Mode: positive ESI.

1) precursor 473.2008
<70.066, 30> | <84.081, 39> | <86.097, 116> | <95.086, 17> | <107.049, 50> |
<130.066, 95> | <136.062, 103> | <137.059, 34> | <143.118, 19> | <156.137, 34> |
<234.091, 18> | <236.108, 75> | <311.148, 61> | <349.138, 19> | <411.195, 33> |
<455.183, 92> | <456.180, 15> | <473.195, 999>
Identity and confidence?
Mass differences fit C6H10O5 to 311.148. Low-mass fragments fit 136.062 C5H6N5+, 130.066 C9H8N+, 95.086 C7H11+, 86.097 C5H12N+, 84.081 C5H10N+, 70.066 C4H8N+. Commonly read as 136.062 (protonated adenine), 130.066 (indole methylene), 86.097 (leucine or isoleucine immonium), though other structures fit. No confident formula. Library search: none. Observed at 9.1 min.

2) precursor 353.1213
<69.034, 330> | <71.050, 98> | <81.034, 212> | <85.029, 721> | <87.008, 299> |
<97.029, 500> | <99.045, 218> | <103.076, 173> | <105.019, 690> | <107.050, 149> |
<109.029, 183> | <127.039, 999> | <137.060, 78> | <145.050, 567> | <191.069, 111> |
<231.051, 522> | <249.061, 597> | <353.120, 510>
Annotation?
Mass differences fit C6H10O5 to 191.069. Low-mass fragments fit 127.039 C6H7O3+, 109.029 C6H5O2+, 107.050 C7H7O+, 105.019 C3H5O4+, 103.076 C5H11O2+, 99.045 C5H7O2+, 97.029 C5H5O2+, 87.008 C3H3O3+, 85.029 C4H5O2+, 81.034 C5H5O+, 71.050 C4H7O+. Candidate ion formulas, none certain: C15H22NaO8+, score 0.45. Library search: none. Observed at 9.1 min.

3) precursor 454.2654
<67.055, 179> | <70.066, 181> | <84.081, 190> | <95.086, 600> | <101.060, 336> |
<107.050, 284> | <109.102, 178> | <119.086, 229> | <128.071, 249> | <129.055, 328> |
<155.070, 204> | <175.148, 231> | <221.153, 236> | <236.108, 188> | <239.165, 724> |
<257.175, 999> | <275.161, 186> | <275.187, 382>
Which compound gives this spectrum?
Tentative composition C20H40NO10+. Observed at 9.1 min.
Peaks:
67.055 C5H7+
95.086 C7H11+
101.060 C5H9O2+
107.050 C7H7O+
109.102 C8H13+
119.086 C9H11+
129.055 C6H9O3+
155.070 C8H11O3+
175.148 C13H19+
236.108 C16H14NO+
239.165 C14H23O3+
257.175 C14H25O4+
275.187 C14H27O5+

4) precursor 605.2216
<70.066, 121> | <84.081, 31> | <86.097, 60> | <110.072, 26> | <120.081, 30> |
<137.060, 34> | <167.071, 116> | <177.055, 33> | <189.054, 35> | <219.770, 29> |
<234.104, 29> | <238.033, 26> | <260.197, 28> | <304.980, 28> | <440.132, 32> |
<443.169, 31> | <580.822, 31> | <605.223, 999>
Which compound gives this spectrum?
Mass differences fit C6H10O5 to 443.169. Low-mass fragments fit 120.081 C8H10N+, 110.072 C5H8N3+, 86.097 C5H12N+, 84.081 C5H10N+, 70.066 C4H8N+. Commonly read as 120.081 (phenylalanine immonium), 110.072 (histidine immonium), 86.097 (leucine or isoleucine immonium), though other structures fit. No confident formula. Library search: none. Observed at 9.1 min.

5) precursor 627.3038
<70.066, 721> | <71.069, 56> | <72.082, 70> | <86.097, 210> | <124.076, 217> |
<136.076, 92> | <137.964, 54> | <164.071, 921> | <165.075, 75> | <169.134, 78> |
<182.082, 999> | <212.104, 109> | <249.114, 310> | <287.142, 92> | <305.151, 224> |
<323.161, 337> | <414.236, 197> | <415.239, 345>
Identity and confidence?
Low-mass fragments fit 169.134 C9H17N2O+, 136.076 C8H10NO+, 124.076 C7H10NO+, 86.097 C5H12N+. Commonly read as 86.097 (leucine or isoleucine immonium), though other structures fit. No confident formula. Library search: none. Observed at 9.1 min.

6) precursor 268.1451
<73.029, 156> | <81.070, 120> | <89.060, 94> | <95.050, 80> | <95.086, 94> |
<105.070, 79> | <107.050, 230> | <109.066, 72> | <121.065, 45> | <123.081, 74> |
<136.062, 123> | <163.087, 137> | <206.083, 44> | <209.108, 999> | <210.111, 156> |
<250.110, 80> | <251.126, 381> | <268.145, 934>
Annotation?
Low-mass fragments fit 163.087 C9H11N2O+, 123.081 C8H11O+, 109.066 C7H9O+, 107.050 C7H7O+, 105.070 C8H9+, 95.086 C7H11+, 95.050 C6H7O+, 81.070 C6H9+. No confident formula. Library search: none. Observed at 9.1 min.

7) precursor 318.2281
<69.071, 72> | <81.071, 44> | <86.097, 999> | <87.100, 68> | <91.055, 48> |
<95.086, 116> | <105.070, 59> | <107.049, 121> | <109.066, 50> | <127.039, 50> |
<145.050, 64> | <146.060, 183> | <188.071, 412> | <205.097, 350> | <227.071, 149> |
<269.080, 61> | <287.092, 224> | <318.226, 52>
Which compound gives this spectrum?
Tentative composition C16H32NO5+. The call may need more than this one scan. Observed at 9.1 min.
Peaks:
69.071 C5H9+
81.071 C6H9+
86.097 C5H12N+
91.055 C7H7+
95.086 C7H11+
105.070 C8H9+
107.049 C7H7O+
109.066 C7H9O+
127.039 C6H7O3+
145.050 C6H9O4+
146.060 C9H8NO+
318.226 precursor

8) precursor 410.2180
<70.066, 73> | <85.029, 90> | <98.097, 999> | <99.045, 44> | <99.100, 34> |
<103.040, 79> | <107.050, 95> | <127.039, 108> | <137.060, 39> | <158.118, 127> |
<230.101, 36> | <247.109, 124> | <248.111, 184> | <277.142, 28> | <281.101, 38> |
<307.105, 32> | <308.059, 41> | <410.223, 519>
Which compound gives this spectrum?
Candidate ion formulas, none certain: C21H32NO7+, score 0.56. Assuming C21H32NO7+: fragments: 158.118 C8H16NO2+, 127.039 C6H7O3+, 107.050 C7H7O+, 103.040 C4H7O3+, 99.045 C5H7O2+, 85.029 C4H5O2+. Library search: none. Observed at 9.1 min.

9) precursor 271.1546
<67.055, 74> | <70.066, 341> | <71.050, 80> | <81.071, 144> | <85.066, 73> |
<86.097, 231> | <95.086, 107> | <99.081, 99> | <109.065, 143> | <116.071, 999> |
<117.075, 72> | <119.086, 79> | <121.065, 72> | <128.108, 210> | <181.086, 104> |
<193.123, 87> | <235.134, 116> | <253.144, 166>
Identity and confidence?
Mass differences fit H2O to 253.144, 2 H2O to 235.134. Low-mass fragments fit 128.108 C7H14NO+, 121.065 C8H9O+, 119.086 C9H11+, 109.065 C7H9O+, 99.081 C6H11O+, 95.086 C7H11+, 86.097 C5H12N+, 85.066 C5H9O+, 81.071 C6H9+, 70.066 C4H8N+. Commonly read as 86.097 (leucine or isoleucine immonium), 70.066 (proline immonium), though other structures fit. No confident formula. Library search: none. Observed at 9.1 min.

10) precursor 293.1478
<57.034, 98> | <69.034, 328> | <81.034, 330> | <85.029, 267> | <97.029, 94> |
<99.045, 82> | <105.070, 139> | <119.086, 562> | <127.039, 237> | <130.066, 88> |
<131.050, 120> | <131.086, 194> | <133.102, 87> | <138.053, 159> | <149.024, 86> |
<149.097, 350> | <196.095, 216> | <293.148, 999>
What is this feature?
Low-mass fragments fit 149.097 C10H13O+, 133.102 C10H13+, 127.039 C6H7O3+, 119.086 C9H11+, 105.070 C8H9+, 99.045 C5H7O2+, 97.029 C5H5O2+, 85.029 C4H5O2+, 81.034 C5H5O+, 69.034 C4H5O+. No confident formula. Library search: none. Observed at 9.1 min.

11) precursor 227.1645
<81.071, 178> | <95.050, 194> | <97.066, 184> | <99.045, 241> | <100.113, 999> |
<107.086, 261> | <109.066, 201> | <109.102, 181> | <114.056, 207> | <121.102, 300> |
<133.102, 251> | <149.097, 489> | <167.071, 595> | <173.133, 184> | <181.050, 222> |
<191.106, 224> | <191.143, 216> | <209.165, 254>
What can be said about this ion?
C13H23O3+; most likely C13H22O3 as [M+H]+. No structure assigned. Observed at 9.1 min.
Peaks:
81.071 C6H9+
95.050 C6H7O+
97.066 C6H9O+
99.045 C5H7O2+
107.086 C8H11+
109.066 C7H9O+
109.102 C8H13+
121.102 C9H13+
133.102 C10H13+
149.097 C10H13O+
173.133 C13H17+
191.143 C13H19O+

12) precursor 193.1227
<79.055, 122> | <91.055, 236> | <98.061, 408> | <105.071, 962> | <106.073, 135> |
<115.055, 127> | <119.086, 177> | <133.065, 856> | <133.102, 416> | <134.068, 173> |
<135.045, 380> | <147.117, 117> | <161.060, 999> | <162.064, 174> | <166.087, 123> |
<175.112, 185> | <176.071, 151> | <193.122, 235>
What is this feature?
Composition C12H17O2+; not identified further. Observed at 9.1 min.
Peaks:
79.055 C6H7+
91.055 C7H7+
105.071 C8H9+
115.055 C9H7+
119.086 C9H11+
133.065 C9H9O+
133.102 C10H13+
135.045 C8H7O2+
147.117 C11H15+
175.112 C12H15O+
193.122 precursor

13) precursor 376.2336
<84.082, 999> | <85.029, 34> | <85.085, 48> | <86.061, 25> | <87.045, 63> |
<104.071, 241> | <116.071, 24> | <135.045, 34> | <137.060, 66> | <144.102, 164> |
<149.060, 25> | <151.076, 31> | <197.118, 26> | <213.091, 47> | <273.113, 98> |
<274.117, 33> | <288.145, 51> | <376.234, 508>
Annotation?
Tentative composition C18H34NO7+. Observed at 9.1 min.
Peaks:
84.082 C5H10N+
87.045 C4H7O2+
104.071 C4H10NO2+
137.060 C8H9O2+
144.102 C7H14NO2+
376.234 precursor

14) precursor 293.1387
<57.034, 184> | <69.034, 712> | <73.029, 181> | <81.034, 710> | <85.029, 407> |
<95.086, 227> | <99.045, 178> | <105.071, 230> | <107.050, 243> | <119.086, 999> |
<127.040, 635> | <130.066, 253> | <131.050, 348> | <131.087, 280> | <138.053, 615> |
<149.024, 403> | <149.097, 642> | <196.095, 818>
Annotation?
Mass differences fit C6H10O5 to 131.087. Low-mass fragments fit 149.097 C10H13O+, 149.024 C8H5O3+, 131.087 C10H11+, 130.066 C9H8N+, 127.040 C6H7O3+, 119.086 C9H11+, 107.050 C7H7O+, 105.071 C8H9+, 99.045 C5H7O2+, 95.086 C7H11+, 85.029 C4H5O2+, 81.034 C5H5O+, 73.029 C3H5O2+. Commonly read as 149.024 (phthalate), 130.066 (indole methylene), though other structures fit. No confident formula. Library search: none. Observed at 9.1 min.

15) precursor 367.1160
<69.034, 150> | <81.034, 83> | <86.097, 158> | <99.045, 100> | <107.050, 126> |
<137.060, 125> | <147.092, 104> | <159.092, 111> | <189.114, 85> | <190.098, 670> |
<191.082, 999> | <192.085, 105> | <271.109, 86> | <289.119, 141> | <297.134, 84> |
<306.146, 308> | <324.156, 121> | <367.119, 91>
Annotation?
Low-mass fragments fit 159.092 C10H11N2+, 147.092 C9H11N2+, 107.050 C7H7O+, 99.045 C5H7O2+, 86.097 C5H12N+, 81.034 C5H5O+, 69.034 C4H5O+. Commonly read as 86.097 (leucine or isoleucine immonium), though other structures fit. No confident formula. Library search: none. Observed at 9.1 min.

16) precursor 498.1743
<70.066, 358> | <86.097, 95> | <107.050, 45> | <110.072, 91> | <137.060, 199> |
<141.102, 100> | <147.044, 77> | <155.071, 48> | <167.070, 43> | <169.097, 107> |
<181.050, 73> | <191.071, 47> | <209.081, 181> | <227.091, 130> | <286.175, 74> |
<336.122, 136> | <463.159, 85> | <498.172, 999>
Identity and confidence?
Mass differences fit C6H10O5 to 336.122. Low-mass fragments fit 155.071 C8H11O3+, 110.072 C5H8N3+, 107.050 C7H7O+, 86.097 C5H12N+. Commonly read as 110.072 (histidine immonium), 86.097 (leucine or isoleucine immonium), though other structures fit. No confident formula. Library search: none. Observed at 9.1 min.

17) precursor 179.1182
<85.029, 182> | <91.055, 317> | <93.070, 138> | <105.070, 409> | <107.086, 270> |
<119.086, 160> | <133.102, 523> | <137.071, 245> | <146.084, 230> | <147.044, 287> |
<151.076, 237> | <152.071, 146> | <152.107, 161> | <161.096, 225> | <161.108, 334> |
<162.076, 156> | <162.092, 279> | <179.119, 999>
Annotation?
Composition C10H15N2O+; not identified further. Observed at 9.1 min.
Peaks:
91.055 C7H7+
93.070 C7H9+
105.070 C8H9+
107.086 C8H11+
119.086 C9H11+
137.071 C7H9N2O+
146.084 C9H10N2+•
152.107 C9H14NO+
161.108 C10H13N2+
162.092 C10H12NO+
179.119 precursor

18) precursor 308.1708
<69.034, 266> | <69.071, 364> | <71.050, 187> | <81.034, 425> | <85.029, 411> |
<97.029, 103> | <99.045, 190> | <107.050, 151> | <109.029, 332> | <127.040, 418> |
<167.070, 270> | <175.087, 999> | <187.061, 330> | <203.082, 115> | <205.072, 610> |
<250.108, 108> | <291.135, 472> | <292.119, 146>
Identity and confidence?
C13H26NO7+; most likely C13H22O7 as [M+NH4]+. No structure assigned. Observed at 9.1 min.
Peaks:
69.034 C4H5O+
69.071 C5H9+
71.050 C4H7O+
81.034 C5H5O+
85.029 C4H5O2+
97.029 C5H5O2+
99.045 C5H7O2+
107.050 C7H7O+
109.029 C6H5O2+
127.040 C6H7O3+
167.070 C9H11O3+
205.072 C8H13O6+

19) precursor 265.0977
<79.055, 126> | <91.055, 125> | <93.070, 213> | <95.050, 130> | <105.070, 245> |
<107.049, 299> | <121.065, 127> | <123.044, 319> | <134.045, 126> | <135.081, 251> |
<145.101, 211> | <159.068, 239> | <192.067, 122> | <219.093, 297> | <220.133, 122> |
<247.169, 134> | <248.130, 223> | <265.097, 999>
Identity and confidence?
Tentative composition C16H13N2O2+. The call may need more than this one scan. Observed at 9.1 min.

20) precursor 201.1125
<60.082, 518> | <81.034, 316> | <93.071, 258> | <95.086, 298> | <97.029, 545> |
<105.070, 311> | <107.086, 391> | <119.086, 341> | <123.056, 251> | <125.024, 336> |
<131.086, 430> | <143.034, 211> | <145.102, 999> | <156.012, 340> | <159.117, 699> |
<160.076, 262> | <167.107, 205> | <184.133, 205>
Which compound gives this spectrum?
Low-mass fragments fit 107.086 C8H11+, 97.029 C5H5O2+, 95.086 C7H11+, 93.071 C7H9+, 81.034 C5H5O+. No confident formula. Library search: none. Observed at 9.1 min.

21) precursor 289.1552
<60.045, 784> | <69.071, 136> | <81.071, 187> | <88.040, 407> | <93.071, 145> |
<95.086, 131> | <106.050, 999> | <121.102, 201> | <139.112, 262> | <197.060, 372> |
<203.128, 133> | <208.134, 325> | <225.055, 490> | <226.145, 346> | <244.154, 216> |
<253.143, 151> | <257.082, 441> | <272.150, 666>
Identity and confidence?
C16H21N2O3+; most likely C16H20N2O3 as [M+H]+. No structure assigned. This scan alone may not settle the call. Observed at 9.1 min.
Peaks:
60.045 C2H6NO+
69.071 C5H9+
81.071 C6H9+
88.040 C3H6NO2+
93.071 C7H9+
95.086 C7H11+
106.050 C3H8NO3+
121.102 C9H13+
139.112 C9H15O+
197.060 C13H9O2+
208.134 C12H18NO2+

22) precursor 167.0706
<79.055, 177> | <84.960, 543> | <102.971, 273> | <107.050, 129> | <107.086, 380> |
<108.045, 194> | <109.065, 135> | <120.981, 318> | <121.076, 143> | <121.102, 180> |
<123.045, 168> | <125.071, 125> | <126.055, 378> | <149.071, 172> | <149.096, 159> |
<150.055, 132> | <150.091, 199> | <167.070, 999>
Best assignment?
C9H11O3+; most likely C9H10O3 as [M+H]+. No structure assigned. Some main peaks are unassigned, so the spectrum may be mixed. Observed at 9.1 min.

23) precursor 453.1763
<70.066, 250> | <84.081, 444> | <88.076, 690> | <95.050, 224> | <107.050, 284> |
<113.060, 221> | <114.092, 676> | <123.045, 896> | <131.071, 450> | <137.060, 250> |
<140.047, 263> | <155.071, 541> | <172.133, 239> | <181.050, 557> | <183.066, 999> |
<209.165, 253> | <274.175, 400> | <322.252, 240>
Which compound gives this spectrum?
Low-mass fragments fit 155.071 C8H11O3+, 131.071 C6H11O3+, 123.045 C7H7O2+, 114.092 C6H12NO+, 113.060 C6H9O2+, 107.050 C7H7O+, 95.050 C6H7O+, 88.076 C4H10NO+, 84.081 C5H10N+, 70.066 C4H8N+. Commonly read as 84.081 (lysine or pipecolate immonium), 70.066 (proline immonium), though other structures fit. No confident formula. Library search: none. Observed at 9.1 min.

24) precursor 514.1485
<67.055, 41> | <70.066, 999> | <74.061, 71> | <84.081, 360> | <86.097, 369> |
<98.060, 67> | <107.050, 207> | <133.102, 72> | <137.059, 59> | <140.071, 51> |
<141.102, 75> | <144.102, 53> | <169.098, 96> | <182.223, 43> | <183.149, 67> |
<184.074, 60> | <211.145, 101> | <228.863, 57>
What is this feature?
Low-mass fragments fit 169.098 C8H13N2O2+, 144.102 C7H14NO2+, 140.071 C7H10NO2+, 133.102 C10H13+, 107.050 C7H7O+, 98.060 C5H8NO+, 86.097 C5H12N+, 84.081 C5H10N+, 74.061 C3H8NO+, 70.066 C4H8N+. Commonly read as 84.081 (lysine or pipecolate immonium), 70.066 (proline immonium), though other structures fit. No confident formula. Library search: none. Observed at 9.2 min.

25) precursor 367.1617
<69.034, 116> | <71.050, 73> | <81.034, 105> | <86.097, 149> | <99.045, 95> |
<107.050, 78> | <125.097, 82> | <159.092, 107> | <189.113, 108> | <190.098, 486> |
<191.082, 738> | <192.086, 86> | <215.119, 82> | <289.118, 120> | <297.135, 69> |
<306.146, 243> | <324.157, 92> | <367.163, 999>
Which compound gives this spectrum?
C16H23N4O6+; most likely C16H22N4O6 as [M+H]+. No structure assigned. Observed at 9.2 min.
Peaks:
69.034 C4H5O+
71.050 C4H7O+
81.034 C5H5O+
86.097 C5H12N+
99.045 C5H7O2+
107.050 C7H7O+
125.097 C8H13O+
159.092 C10H11N2+
189.113 C9H17O4+
190.098 C10H12N3O+
191.082 C10H11N2O2+
215.119 C13H15N2O+
306.146 C15H20N3O4+
324.157 C15H22N3O5+
367.163 precursor

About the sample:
Organism: Cyrtopodium glutiniferum
Acquired on: Q Exactive Plus
Preparation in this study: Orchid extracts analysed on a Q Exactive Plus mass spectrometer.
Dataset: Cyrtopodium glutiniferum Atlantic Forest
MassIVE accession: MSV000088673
